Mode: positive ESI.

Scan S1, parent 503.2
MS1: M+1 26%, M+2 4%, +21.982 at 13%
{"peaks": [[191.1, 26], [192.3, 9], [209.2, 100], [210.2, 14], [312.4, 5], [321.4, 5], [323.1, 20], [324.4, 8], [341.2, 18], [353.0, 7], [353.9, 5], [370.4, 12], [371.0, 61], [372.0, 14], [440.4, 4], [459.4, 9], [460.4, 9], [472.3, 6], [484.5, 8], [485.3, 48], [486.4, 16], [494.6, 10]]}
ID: Tentative composition C24H39O11+. The call may need more than this one scan. Retention 1355 s. CE 35.

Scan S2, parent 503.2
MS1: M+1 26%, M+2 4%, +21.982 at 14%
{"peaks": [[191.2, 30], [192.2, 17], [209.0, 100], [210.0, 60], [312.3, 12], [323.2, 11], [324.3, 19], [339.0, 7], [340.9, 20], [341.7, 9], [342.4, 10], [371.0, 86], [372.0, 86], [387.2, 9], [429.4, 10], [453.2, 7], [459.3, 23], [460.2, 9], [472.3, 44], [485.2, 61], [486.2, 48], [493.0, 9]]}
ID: Tentative composition C25H35N4O7+. The call may need more than this one scan. Retention 1357 s. CE 35.

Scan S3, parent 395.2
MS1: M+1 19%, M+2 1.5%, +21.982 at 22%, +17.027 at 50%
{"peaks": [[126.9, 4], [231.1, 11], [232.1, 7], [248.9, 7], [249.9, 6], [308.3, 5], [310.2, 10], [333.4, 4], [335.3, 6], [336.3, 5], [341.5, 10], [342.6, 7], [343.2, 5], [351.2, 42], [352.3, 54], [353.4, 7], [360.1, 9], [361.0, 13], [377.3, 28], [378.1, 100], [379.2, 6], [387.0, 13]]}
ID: Tentative composition C18H27N4O6+. The call may need more than this one scan. Retention 1366 s. CE 35.

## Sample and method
Listed for the study as a whole: Medicago truncatula, blank sample
Mass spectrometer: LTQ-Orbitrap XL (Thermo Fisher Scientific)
Run details: cultivar: Jemalong A17; treatment: Unlabeled; tissue: shoot; organism: Medicago truncatula
Project: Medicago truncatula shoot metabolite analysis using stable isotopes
